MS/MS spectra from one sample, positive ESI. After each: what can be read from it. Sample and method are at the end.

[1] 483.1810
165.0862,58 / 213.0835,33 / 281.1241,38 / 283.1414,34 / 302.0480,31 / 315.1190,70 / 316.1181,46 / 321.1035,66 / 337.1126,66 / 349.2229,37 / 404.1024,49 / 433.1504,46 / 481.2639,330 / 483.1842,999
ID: Composition C21H32NaO11+; not identified further. This ion alone may not settle the call. Observed at 2.5 min.

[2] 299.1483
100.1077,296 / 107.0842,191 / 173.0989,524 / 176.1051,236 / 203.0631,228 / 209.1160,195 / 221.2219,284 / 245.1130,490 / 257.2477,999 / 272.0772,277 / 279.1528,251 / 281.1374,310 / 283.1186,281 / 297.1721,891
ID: Ion formula probably C15H23O6+. This scan alone may not settle the call. Some main peaks are unassigned, so the spectrum may be mixed. Observed at 2.5 min.

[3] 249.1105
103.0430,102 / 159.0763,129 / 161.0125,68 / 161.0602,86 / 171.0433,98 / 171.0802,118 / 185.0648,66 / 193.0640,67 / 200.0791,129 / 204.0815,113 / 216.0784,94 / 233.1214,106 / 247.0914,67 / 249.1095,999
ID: Ion formula probably C14H17O4+. This scan alone may not settle the call. Observed at 2.5 min.

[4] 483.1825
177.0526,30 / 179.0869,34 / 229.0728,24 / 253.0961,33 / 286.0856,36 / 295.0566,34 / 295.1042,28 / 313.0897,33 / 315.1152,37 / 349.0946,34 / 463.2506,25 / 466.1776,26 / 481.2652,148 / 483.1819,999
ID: Composition C21H32NaO11+; not identified further. This ion alone may not settle the call. Observed at 2.5 min.

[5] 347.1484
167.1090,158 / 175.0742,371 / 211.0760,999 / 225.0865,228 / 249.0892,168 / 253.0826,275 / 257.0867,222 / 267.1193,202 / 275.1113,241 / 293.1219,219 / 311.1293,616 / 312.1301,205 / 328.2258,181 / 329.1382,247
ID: Ion C19H23O6+, likely [M+H]+ of C19H22O6; structure open. Some main peaks are unassigned, so the spectrum may be mixed. Observed at 2.5 min.

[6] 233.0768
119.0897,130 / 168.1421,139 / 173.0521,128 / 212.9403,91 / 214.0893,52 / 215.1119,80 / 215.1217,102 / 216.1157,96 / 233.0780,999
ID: Ion formula probably C11H14NaO4+. This scan alone may not settle the call. Observed at 2.5 min.

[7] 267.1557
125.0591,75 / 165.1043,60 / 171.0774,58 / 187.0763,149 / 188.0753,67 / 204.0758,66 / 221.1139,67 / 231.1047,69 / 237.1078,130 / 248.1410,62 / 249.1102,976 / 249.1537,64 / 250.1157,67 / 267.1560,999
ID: Composition C13H24NaO4+; not identified further. This scan alone may not settle the call. Observed at 2.5 min.

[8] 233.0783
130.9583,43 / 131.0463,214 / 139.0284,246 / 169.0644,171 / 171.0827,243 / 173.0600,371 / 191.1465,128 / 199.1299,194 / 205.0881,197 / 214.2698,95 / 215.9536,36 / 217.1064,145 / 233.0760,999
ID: Ion formula probably C11H14NaO4+. Observed at 2.5 min.

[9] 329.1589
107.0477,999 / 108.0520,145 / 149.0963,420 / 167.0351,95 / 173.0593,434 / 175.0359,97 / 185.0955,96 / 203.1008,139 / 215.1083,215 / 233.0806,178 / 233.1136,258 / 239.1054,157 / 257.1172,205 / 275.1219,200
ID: Tentatively Rhododendrin, CC(CCc1ccc(O)cc1)OC1OC(CO)C(O)C(O)C1O or a related isomer (C16H24O7, [M+H]+). Confidence 0.52. Observed at 2.6 min.
Assigned peaks: 257.1172 C16H17O3+ (H8O4 lost); 239.1054 C16H15O2+ (H10O5 lost); 233.0806 C13H13O4+ (C3H12O3 lost); 185.0955 C13H13O+ (C3H12O6 lost); 173.0593 C11H9O2+ (C5H16O5 lost); 149.0963 C10H13O+ (C6H12O6 lost); 107.0477 C7H7O+
Ranked candidates for C16H24O7 [M+H]+: Rhododendrin, CC(CCc1ccc(O)cc1)OC1OC(CO)C(O)C(O)C1O 0.39; CC(O)CCc1ccc(OC2OC(CO)C(O)C(O)C2O)cc1 0.05; CC(CCc1ccc(O)cc1)OC1C(O)C(O)OC(CO)C1O 0.05; OCC1OC(CC(O)CCc2ccc(O)cc2)C(O)C(O)C1O 0.03; other 0.48

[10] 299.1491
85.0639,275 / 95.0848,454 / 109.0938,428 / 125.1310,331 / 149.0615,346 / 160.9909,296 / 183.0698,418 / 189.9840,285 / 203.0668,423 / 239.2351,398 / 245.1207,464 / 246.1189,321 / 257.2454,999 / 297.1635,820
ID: Ion formula probably C15H23O6+. This scan alone may not settle the call. Some main peaks are unassigned, so the spectrum may be mixed. Observed at 2.6 min.

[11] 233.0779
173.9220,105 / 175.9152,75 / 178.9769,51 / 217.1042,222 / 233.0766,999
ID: Ion formula probably C11H14NaO4+. This scan alone may not settle the call. Observed at 2.6 min.

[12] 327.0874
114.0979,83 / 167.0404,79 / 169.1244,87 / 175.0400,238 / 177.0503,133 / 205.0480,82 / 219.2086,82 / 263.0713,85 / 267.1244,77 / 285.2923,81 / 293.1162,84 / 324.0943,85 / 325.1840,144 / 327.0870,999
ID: Ion formula probably C18H15O6+. This scan alone may not settle the call. Observed at 2.6 min.

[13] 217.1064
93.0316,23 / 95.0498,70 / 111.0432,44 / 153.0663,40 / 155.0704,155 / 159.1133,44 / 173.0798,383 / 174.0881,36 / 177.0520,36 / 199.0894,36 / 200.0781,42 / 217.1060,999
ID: Ion formula probably C10H17O5+. This scan alone may not settle the call. Confidence 0.85. Observed at 2.6 min.
Assigned peaks: 217.1060 C10H17O5+ precursor; 173.0798 C8H13O4+ (C2H4O lost); 155.0704 C8H11O3+ (C2H6O2 lost); 111.0432 C6H7O2+ (C4H10O3 lost); 95.0498 C6H7O+ (C4H10O4 lost)
Ranked candidates: bis(2-hydroxyethyl) hexanedioate, O=C(CCCCC(=O)OCCO)OCCO as [M+H-H2O]+ 0.11; Lactone G (AA-DEG), O=C1CCCCC(=O)OCCOCCO1 as [M+H]+ 0.11; 6-[2-(2-hydroxyethoxy)ethoxy]-6-oxohexanoic acid, O=C(O)CCCCC(=O)OCCOCCO as [M+H-H2O]+ 0.08; other 0.70

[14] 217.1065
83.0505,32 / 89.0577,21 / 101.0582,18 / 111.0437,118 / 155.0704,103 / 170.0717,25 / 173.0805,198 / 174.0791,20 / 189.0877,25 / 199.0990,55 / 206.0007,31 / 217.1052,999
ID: Composition C10H17O5+; not identified further. This scan alone may not settle the call. Confidence 0.91. Observed at 2.7 min.
Assigned peaks: 217.1052 C10H17O5+ precursor; 173.0805 C8H13O4+ (C2H4O lost); 155.0704 C8H11O3+ (C2H6O2 lost); 111.0437 C6H7O2+ (C4H10O3 lost)

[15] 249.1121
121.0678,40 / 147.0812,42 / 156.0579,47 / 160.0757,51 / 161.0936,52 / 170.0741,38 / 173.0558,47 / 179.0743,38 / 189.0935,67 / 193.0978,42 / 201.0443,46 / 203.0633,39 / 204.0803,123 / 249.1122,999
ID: Ion formula probably C14H17O4+. Observed at 2.7 min.

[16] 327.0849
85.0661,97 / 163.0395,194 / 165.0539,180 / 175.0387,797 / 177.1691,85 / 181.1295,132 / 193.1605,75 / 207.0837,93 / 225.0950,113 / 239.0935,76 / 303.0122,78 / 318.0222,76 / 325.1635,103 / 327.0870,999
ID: Ion formula probably C18H15O6+. Confidence 0.69. Observed at 2.7 min.
Assigned peaks: 327.0870 C18H15O6+ precursor; 175.0387 C10H7O3+ (C8H8O3 lost); 165.0539 C9H9O3+ (C9H6O3 lost); 163.0395 C9H7O3+ (C9H8O3 lost)

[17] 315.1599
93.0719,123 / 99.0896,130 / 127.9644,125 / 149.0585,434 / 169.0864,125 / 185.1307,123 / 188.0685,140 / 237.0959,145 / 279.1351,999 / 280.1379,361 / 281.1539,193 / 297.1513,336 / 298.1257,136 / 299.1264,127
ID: Ion formula probably C19H23O4+. Observed at 2.7 min.

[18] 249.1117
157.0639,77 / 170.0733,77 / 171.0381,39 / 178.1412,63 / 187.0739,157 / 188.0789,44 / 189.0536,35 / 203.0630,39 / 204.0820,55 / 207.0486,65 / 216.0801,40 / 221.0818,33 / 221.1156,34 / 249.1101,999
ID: Ion C14H17O4+, likely [M+H]+ of C14H16O4; structure open. Observed at 2.7 min.

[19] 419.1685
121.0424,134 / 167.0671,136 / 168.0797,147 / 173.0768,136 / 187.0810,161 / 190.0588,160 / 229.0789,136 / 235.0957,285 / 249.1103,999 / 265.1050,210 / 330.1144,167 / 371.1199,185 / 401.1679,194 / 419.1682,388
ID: Composition C22H27O8+; not identified further. This scan alone may not settle the call. Observed at 2.7 min.

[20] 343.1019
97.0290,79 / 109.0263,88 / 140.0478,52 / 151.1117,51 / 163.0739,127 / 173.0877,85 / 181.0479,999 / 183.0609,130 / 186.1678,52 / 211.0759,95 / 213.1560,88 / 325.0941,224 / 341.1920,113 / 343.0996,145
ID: Ion formula probably C15H19O9+. May be an in-source fragment. Confidence 0.58. Observed at 2.7 min.
Assigned peaks: 343.0996 C15H19O9+ precursor; 211.0759 C14H11O2+ (CH8O7 lost); 181.0479 C9H9O4+ (C6H10O5 lost); 163.0739 C10H11O2+ (C5H8O7 lost); 151.1117 C10H15O+ (C5H4O8 lost); 97.0290 C5H5O2+

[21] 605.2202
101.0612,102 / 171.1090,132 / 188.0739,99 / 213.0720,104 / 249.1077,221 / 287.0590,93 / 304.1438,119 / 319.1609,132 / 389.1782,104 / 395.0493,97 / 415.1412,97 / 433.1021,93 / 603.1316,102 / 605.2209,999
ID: Tentatively Lyoniresinol 9'-glucoside, COc1cc(C2c3c(cc(OC)c(O)c3OC)CC(CO)C2COC2OC(CO)C(O)C(O)C2O)cc(OC)c1O or a related isomer (C28H38O13, [M+Na]+). This scan alone may not settle the call. Confidence 0.58. Observed at 2.8 min.
Assigned peaks: 605.2209 C28H38NaO13+ precursor; 287.0590 C8H15O11+; 249.1077 C12H18NaO4+; 213.0720 C8H14NaO5+
Ranked candidates for C28H38O13 [M+Na]+: Lyoniresinol 9'-glucoside, COc1cc(C2c3c(cc(OC)c(O)c3OC)CC(CO)C2COC2OC(CO)C(O)C(O)C2O)cc(OC)c1O 0.58; Lyoniresinol 9-glucoside, COc1cc(C2c3c(cc(OC)c(O)c3OC)CC(COC3OC(CO)C(O)C(O)C3O)C2CO)cc(OC)c1O 0.10; other 0.32

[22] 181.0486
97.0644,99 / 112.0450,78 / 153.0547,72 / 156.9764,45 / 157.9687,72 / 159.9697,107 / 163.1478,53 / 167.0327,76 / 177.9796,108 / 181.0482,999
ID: Composition C9H9O4+; not identified further. This scan alone may not settle the call. Observed at 2.8 min.

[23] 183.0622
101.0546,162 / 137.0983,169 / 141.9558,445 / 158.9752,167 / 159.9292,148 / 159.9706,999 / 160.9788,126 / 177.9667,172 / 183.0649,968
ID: Reads as inorganic or metal-containing ion. This scan alone may not settle the call. Confidence 0.77. Observed at 2.8 min.

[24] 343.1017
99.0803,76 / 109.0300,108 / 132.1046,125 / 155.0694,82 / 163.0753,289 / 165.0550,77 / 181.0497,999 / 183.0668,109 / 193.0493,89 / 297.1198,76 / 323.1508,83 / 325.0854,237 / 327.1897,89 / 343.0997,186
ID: Ion formula probably C15H19O9+. Confidence 0.60. Observed at 2.8 min.
Assigned peaks: 343.0997 C15H19O9+ precursor; 193.0493 C10H9O4+ (C5H10O5 lost); 181.0497 C9H9O4+ (C6H10O5 lost); 165.0550 C9H9O3+ (C6H10O6 lost); 163.0753 C10H11O2+ (C5H8O7 lost); 155.0694 C8H11O3+ (C7H8O6 lost); 99.0803 C6H11O+

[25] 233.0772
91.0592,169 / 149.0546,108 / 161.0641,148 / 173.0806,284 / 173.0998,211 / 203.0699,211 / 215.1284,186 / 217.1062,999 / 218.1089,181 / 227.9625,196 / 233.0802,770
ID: Ion formula probably C11H14NaO4+. This scan alone may not settle the call. Some main peaks are unassigned, so the spectrum may be mixed. Observed at 2.8 min.

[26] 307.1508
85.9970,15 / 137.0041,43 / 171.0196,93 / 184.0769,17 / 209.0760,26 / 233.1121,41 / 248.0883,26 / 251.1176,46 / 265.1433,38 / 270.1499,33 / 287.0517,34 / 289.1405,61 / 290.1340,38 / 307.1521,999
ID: Ion formula probably C15H24NaO5+. Observed at 2.8 min.

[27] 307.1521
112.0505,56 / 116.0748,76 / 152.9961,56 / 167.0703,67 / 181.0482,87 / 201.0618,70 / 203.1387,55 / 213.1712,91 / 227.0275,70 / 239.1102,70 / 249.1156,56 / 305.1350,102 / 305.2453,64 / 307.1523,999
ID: Composition C17H23O5+; not identified further. This scan alone may not settle the call. Observed at 2.9 min.

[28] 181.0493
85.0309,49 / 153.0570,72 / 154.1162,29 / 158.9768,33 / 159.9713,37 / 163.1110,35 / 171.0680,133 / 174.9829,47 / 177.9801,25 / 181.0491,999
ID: Ion formula probably C9H9O4+. Observed at 2.9 min.

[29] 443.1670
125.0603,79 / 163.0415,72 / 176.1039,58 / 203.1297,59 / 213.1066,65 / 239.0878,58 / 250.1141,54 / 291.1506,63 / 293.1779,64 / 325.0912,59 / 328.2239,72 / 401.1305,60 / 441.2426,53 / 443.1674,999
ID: Ion formula probably C22H28NaO8+. This scan alone may not settle the call. Observed at 2.9 min.

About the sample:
Species: Homo sapiens
Mass spectrometer: maXis
Preparation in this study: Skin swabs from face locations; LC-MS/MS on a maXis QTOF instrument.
Material: facial skin swab
Treatment: no cleanser (washout, water only)
Time: end of washout, week 4
Dataset: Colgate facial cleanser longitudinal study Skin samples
